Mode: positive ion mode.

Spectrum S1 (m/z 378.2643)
- 361.2850;1000
- 269.1894;801 [C19H25O+]
- 72.0811;553
- 315.1951;541 [C20H27O3+ (C2H9NO lost)]
- 344.2580;457
- 251.1793;329 [C19H23+]
- 81.0701;234 [C6H9+]
- 270.1924;184
- 67.0546;173 [C5H7+]
- 273.1845;161 [C18H25O2+]
- 245.1897;144 [C17H25O+]
- 95.0853;143 [C7H11+]
- 109.1011;141 [C8H13+]
- 316.1980;136
- 227.1789;120 [C17H23+]
- 147.0805;116 [C10H11O+]
- 290.2101;109 [C18H28NO2+ (C4H8O2 lost)]
- 175.1115;109 [C12H15O+]
- 255.1742;109
- 175.0744;96 [C11H11O2+]
- 279.2316;95 [C18H31O2+ (C4H5NO2 lost)]
- 163.0760;94 [C10H11O2+]
- 157.1013;94 [C12H13+]
- 107.0854;90 [C8H11+]
- 195.1169;85 [C15H15+]
- 297.1852;82 [C20H25O2+ (C2H11NO2 lost)]
- 69.0702;81 [C5H9+]
- 123.1166;80 [C9H15+]
What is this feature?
Ion formula C22H36NO4+; adduct and structure open. Class: Prenol lipids. This scan alone may not settle the call. (p = 0.94). RT 4.0 min.

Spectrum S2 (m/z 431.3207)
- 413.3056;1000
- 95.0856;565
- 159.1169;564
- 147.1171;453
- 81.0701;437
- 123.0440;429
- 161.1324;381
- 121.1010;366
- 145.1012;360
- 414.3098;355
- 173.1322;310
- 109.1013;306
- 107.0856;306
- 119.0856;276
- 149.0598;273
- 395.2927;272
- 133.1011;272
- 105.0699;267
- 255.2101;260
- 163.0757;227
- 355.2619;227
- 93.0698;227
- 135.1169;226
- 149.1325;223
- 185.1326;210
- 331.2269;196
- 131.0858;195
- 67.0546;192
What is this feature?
Small ions: 173.1322 C13H17+, 161.1324 C12H17+, 159.1169 C12H15+, 149.1325 C11H17+, 147.1171 C11H15+, 145.1012 C11H13+, 135.1169 C10H15+, 131.0858 C10H11+, 119.0856 C9H11+, 109.1013 C8H13+, 107.0856 C8H11+, 105.0699 C8H9+, 95.0856 C7H11+, 93.0698 C7H9+, 81.0701 C6H9+, 67.0546 C5H7+. No formula scored well. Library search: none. RT 4.0 min.

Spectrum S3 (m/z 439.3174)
- 95.0855;1000 [C7H11+]
- 107.0855;857 [C8H11+]
- 161.1325;762 [C12H17+]
- 245.1898;755 [C17H25O+]
- 81.0700;683 [C6H9+]
- 147.1168;656 [C11H15+]
- 119.0855;646 [C9H11+]
- 159.1169;589 [C12H15+]
- 133.1012;587
- 121.1012;562
- 105.0699;562 [C8H9+]
- 173.1324;562 [C13H17+]
- 109.1012;540 [C8H13+]
- 201.1636;526 [C15H21+]
- 145.1011;510 [C11H13+]
- 175.1480;486 [C13H19+]
- 191.1430;482 [C13H19O+]
- 93.0699;437 [C7H9+]
- 187.1481;426 [C14H19+]
- 215.1796;426 [C16H23+]
- 439.3177;387 [C29H43O3+ precursor]
- 149.1324;360 [C11H17+]
- 163.1481;354 [C12H19+]
- 165.1275;315 [C11H17O+]
- 135.1167;294 [C10H15+]
- 131.0854;266 [C10H11+]
- 411.3257;266 [C28H43O2+ (CO lost)]
- 203.1795;262 [C15H23+]
Identity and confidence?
Ion formula probably C29H43O3+. This scan alone may not settle the call. (p = 0.85). RT 4.0 min.

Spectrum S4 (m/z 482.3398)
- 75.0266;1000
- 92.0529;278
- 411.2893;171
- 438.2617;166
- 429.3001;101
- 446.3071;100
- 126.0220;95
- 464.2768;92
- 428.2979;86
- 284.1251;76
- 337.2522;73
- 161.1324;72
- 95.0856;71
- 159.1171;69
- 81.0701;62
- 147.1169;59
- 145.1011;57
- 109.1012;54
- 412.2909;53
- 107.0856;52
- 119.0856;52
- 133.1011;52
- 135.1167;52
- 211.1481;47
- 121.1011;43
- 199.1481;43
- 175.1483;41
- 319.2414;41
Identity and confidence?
Small ions: 161.1324 C12H17+, 159.1171 C12H15+, 147.1169 C11H15+, 145.1011 C11H13+, 135.1167 C10H15+, 119.0856 C9H11+, 109.1012 C8H13+, 107.0856 C8H11+, 95.0856 C7H11+, 81.0701 C6H9+. No formula scored well. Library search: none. RT 4.0 min.

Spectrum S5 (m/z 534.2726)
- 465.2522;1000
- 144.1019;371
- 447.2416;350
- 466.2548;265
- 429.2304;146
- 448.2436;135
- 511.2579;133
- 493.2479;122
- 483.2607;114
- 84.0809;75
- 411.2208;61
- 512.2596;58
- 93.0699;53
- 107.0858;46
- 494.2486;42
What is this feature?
Small ions: 144.1019 C7H14NO2+, 93.0699 C7H9+, 84.0809 C5H10N+. Candidate ion formulas, none certain: C25H44NO9S+ 0.47. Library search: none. RT 4.1 min.

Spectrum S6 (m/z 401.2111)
- 308.1671;1000 [C17H26NO2S+ (C2H7NO3 lost)]
- 222.1853;933 [C14H24NO+]
- 280.1725;558 [C16H26NOS+]
- 309.1703;231
- 179.0484;206
- 162.0220;177 [C5H8NO3S+]
- 145.0608;163 [C5H9N2O3+]
- 155.1431;157 [C10H19O+]
- 223.1891;142
- 262.1803;140 [C16H24NO2+]
- 95.0855;119 [C7H11+]
- 223.1691;118 [C14H23O2+]
- 239.1465;108 [C14H23OS+]
- 281.1766;98
- 81.0701;96 [C6H9+]
- 76.0218;90 [C2H6NS+]
- 139.0210;87 [C7H7OS+]
- 154.0318;83 [C7H8NOS+]
- 71.0859;82 [C5H11+]
- 116.0166;81 [C4H6NOS+]
- 246.1849;67 [C16H24NO+]
- 121.1013;57
- 107.0856;57 [C8H11+]
- 299.0297;53
- 240.1958;52 [C14H26NO2+]
- 67.0546;50 [C5H7+]
- 109.1013;45 [C8H13+]
- 365.1901;45 [C19H29N2O3S+ (2 H2O lost)]
What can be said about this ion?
Likely formula C19H32N2O5S ([M+H]+, ion C19H33N2O5S+). Class: Carboxylic acids and derivatives. (p = 0.80). RT 4.1 min.

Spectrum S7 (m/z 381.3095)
- 72.0811;1000 [C4H10N+]
- 363.3007;903 [C22H39N2O2+ (H2O lost)]
- 381.3114;633 [C22H41N2O3+ precursor]
- 70.0655;483 [C4H8N+]
- 346.2737;476 [C22H36NO2+ (H2O + NH3 lost)]
- 257.1897;304
- 364.3052;297
- 93.0699;191 [C7H9+]
- 95.0856;180 [C7H11+]
- 229.1949;167
- 81.0700;151 [C6H9+]
- 105.0698;140 [C8H9+]
- 133.1013;133
- 145.1012;131 [C11H13+]
- 119.0854;131 [C9H11+]
- 109.1013;125 [C8H13+]
- 107.0854;124 [C8H11+]
- 131.0855;122 [C10H11+]
- 121.1014;120
- 347.2758;113
- 69.0702;107 [C5H9+]
- 67.0546;102 [C5H7+]
- 159.1165;101 [C12H15+]
- 147.1168;98 [C11H15+]
- 328.2636;96 [C22H34NO+ (2 H2O + NH3 lost)]
- 135.1167;94 [C10H15+]
- 173.1325;93 [C13H17+]
- 136.1120;90 [C9H14N+]
Identity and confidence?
Likely formula C22H40N2O3 ([M+H]+, ion C22H41N2O3+). (p = 0.89). RT 4.1 min.
Chance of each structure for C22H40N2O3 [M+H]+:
  CCCCCC(O)C=CC1CCC(=O)C1CCCCC(=O)NCCCCN (in silico) (0.10)
  not listed (0.90)

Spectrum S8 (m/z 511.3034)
- 511.3042;1000 [C29H44NaO6+ precursor]
- 95.0855;300 [C7H11+]
- 93.0701;275 [C7H9+]
- 81.0702;265 [C6H9+]
- 145.1011;244 [C11H13+]
- 149.0963;241 [C10H13O+]
- 107.0857;238 [C8H11+]
- 109.1011;213 [C8H13+]
- 159.1170;207 [C12H15+]
- 147.1169;201 [C11H15+]
- 123.1170;197 [C9H15+]
- 119.0856;193 [C9H11+]
- 135.1169;188 [C10H15+]
- 173.1329;183 [C13H17+]
- 83.0861;173 [C6H11+]
- 69.0703;172 [C5H9+]
- 131.0858;112 [C10H11+]
- 185.1324;109 [C14H17+]
- 133.1007;103
- 111.0802;102 [C7H11O+]
- 355.2629;101 [C24H35O2+]
- 125.0960;94 [C8H13O+]
- 453.3008;92 [C29H41O4+ (H3NaO2 lost)]
- 253.1949;91 [C19H25+]
- 165.0911;81 [C10H13O2+]
- 72.0812;77
- 161.1327;76 [C12H17+]
- 121.0645;75 [C8H9O+]
Annotation?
Ion formula probably C29H44NaO6+. This ion alone may not settle the call. (p = 0.77). RT 4.1 min.

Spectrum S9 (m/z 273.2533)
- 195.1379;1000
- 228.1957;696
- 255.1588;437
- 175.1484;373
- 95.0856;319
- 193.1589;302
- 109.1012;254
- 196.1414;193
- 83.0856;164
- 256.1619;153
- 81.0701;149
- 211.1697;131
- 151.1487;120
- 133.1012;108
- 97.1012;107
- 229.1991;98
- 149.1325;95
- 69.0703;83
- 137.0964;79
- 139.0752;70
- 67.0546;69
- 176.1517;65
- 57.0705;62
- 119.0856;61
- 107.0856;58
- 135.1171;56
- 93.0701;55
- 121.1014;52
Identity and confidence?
Neutral losses: C2H7N to 228.1957. Small ions: 109.1012 C8H13+, 97.1012 C7H13+, 83.0856 C6H11+, 69.0703 C5H9+, 67.0546 C5H7+, 57.0705 C4H9+. No formula scored well. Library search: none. RT 4.1 min.

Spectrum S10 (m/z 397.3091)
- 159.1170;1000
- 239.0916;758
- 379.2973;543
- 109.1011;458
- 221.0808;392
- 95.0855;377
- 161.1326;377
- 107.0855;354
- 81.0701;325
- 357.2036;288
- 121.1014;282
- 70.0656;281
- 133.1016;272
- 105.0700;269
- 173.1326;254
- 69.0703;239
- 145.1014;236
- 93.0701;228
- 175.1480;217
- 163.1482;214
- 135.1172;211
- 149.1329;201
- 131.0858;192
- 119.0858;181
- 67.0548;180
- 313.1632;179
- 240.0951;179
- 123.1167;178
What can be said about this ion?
Small ions: 173.1326 C13H17+, 163.1482 C12H19+, 161.1326 C12H17+, 159.1170 C12H15+, 149.1329 C11H17+, 145.1014 C11H13+, 135.1172 C10H15+, 131.0858 C10H11+, 123.1167 C9H15+, 119.0858 C9H11+, 109.1011 C8H13+, 107.0855 C8H11+, 105.0700 C8H9+, 95.0855 C7H11+, 93.0701 C7H9+, 81.0701 C6H9+, 70.0656 C4H8N+, 69.0703 C5H9+, 67.0548 C5H7+. No formula scored well. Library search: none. RT 4.1 min.

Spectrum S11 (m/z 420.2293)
- 295.1435;1000 [C18H19N2O2+]
- 166.0863;626 [C9H12NO2+]
- 130.0652;366 [C9H8N+]
- 296.1468;218
- 180.1019;186 [C10H14NO2+]
- 291.1698;128 [C16H23N2O3+]
- 303.1701;69 [C17H23N2O3+]
- 167.0900;62
- 95.0857;41 [C7H11+]
What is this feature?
Ion formula probably C25H30N3O3+. (p = 0.61). RT 4.2 min.

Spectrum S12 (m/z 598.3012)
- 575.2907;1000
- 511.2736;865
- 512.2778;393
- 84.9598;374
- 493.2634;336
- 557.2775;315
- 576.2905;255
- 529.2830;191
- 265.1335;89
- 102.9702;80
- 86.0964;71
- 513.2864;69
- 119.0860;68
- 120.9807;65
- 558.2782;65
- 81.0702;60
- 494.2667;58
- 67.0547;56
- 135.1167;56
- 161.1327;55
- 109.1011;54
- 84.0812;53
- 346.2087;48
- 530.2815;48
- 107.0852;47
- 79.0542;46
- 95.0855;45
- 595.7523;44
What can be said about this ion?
Small ions: 161.1327 C12H17+, 135.1167 C10H15+, 119.0860 C9H11+, 109.1011 C8H13+, 86.0964 C5H12N+, 84.0812 C5H10N+, 81.0702 C6H9+, 67.0547 C5H7+. No formula scored well. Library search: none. RT 4.2 min.

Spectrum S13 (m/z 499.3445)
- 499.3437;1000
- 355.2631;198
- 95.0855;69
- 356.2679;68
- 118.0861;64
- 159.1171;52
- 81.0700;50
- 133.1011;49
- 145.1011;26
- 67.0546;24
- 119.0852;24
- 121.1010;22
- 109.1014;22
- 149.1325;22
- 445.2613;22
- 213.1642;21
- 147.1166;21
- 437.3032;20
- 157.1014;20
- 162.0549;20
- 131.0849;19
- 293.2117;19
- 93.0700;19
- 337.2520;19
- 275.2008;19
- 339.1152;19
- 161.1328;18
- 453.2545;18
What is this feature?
Small ions: 161.1328 C12H17+, 159.1171 C12H15+, 157.1014 C12H13+, 149.1325 C11H17+, 147.1166 C11H15+, 145.1011 C11H13+, 131.0849 C10H11+, 119.0852 C9H11+, 118.0861 C5H12NO2+, 109.1014 C8H13+, 95.0855 C7H11+, 93.0700 C7H9+, 81.0700 C6H9+, 67.0546 C5H7+. No formula scored well. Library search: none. RT 4.2 min.

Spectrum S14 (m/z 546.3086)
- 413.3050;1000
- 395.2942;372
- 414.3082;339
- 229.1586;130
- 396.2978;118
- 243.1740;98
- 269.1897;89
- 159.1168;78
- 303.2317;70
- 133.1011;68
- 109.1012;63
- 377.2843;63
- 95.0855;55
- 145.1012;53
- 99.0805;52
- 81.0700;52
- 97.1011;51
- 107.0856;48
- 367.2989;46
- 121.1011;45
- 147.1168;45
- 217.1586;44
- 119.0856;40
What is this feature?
Ion formula probably C27H48NO8S+. RT 4.2 min.

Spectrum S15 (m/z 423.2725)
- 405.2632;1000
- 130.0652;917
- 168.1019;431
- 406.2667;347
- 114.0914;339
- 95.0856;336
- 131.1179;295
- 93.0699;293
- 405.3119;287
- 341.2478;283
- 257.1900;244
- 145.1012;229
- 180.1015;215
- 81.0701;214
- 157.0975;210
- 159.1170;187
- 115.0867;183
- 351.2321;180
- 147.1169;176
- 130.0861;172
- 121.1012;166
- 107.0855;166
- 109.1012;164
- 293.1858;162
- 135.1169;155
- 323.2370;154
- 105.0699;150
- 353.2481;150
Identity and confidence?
Neutral losses: H2O to 405.2632. Small ions: 159.1170 C12H15+, 147.1169 C11H15+, 145.1012 C11H13+, 135.1169 C10H15+, 131.1179 C6H15N2O+, 130.0652 C9H8N+, 115.0867 C5H11N2O+, 114.0914 C6H12NO+, 109.1012 C8H13+, 107.0855 C8H11+, 105.0699 C8H9+, 95.0856 C7H11+, 93.0699 C7H9+, 81.0701 C6H9+. No formula scored well. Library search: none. RT 4.2 min.

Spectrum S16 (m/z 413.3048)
- 118.0862;1000
- 413.3053;641 [C27H41O3+ precursor]
- 395.2938;508 [C27H39O2+ (H2O lost)]
- 159.1169;297 [C12H15+]
- 97.1013;267 [C7H13+]
- 133.1011;265
- 95.0855;241 [C7H11+]
- 109.1012;239 [C8H13+]
- 303.2318;236 [C20H31O2+]
- 107.0856;225 [C8H11+]
- 161.1326;209 [C12H17+]
- 147.1169;201 [C11H15+]
- 229.1589;201 [C16H21O+]
- 119.0855;190 [C9H11+]
- 258.1694;190
- 121.1012;188
- 145.1012;184 [C11H13+]
- 81.0700;169 [C6H9+]
- 396.2982;166
- 269.1896;146 [C19H25O+]
- 123.0803;135 [C8H11O+]
- 93.0699;129 [C7H9+]
- 173.1325;127 [C13H17+]
- 377.2837;125 [C27H37O+ (2 H2O lost)]
- 271.2051;125 [C19H27O+]
- 105.0699;111 [C8H9+]
- 123.1170;110 [C9H15+]
- 171.1171;108 [C13H15+]
What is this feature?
Ion formula C27H41O3+; adduct and structure open. Class: Steroids and steroid derivatives. (p = 0.92). RT 4.2 min.
Chance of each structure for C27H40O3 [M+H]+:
  Calcipotriol, C=C1C(=CC=C2CCCC3(C)C2CCC3C(C)C=CC(O)C2CC2)CC(O)CC1O (0.10)
  not listed (0.90)

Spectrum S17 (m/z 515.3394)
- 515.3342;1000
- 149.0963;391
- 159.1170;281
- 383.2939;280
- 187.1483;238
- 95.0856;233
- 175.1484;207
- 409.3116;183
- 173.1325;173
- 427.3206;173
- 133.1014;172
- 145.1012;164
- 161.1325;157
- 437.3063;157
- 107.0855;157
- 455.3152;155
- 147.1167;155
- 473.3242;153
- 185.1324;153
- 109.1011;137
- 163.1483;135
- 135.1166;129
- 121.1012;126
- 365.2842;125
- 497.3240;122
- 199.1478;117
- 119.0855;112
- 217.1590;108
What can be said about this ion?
Small ions: 173.1325 C13H17+, 163.1483 C12H19+, 161.1325 C12H17+, 159.1170 C12H15+, 149.0963 C10H13O+, 147.1167 C11H15+, 145.1012 C11H13+, 135.1166 C10H15+, 119.0855 C9H11+, 109.1011 C8H13+, 107.0855 C8H11+, 95.0856 C7H11+. No formula scored well. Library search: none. RT 4.2 min.

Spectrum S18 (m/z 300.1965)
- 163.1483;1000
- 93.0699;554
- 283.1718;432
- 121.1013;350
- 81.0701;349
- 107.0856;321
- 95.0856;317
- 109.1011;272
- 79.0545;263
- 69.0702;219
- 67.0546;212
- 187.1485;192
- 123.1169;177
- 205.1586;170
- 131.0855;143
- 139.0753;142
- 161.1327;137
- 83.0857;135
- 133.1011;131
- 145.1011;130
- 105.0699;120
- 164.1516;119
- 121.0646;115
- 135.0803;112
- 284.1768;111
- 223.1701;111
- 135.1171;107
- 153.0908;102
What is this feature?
Small ions: 163.1483 C12H19+, 161.1327 C12H17+, 145.1011 C11H13+, 135.1171 C10H15+, 131.0855 C10H11+, 123.1169 C9H15+, 109.1011 C8H13+, 107.0856 C8H11+, 105.0699 C8H9+, 95.0856 C7H11+, 93.0699 C7H9+, 83.0857 C6H11+, 81.0701 C6H9+, 79.0545 C6H7+, 69.0702 C5H9+, 67.0546 C5H7+. No formula scored well. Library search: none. RT 4.2 min.

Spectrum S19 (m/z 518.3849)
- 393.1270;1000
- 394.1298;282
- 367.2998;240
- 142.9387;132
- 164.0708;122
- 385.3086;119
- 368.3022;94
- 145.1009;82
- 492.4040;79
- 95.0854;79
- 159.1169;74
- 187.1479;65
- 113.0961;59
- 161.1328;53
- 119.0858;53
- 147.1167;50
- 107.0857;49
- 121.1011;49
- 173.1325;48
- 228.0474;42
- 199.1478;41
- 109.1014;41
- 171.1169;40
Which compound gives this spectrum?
Small ions: 161.1328 C12H17+, 159.1169 C12H15+, 147.1167 C11H15+, 145.1009 C11H13+, 119.0858 C9H11+, 95.0854 C7H11+. No formula scored well. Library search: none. RT 4.2 min.

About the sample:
Source: Mus musculus
MS platform: Q Exactive
Study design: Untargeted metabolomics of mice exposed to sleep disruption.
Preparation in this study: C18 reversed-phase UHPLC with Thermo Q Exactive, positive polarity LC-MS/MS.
Strain: C57BL/6N
Method: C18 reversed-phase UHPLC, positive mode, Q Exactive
Treatment: sleep disruption (group not specified)
Project: ONR MouseStudy
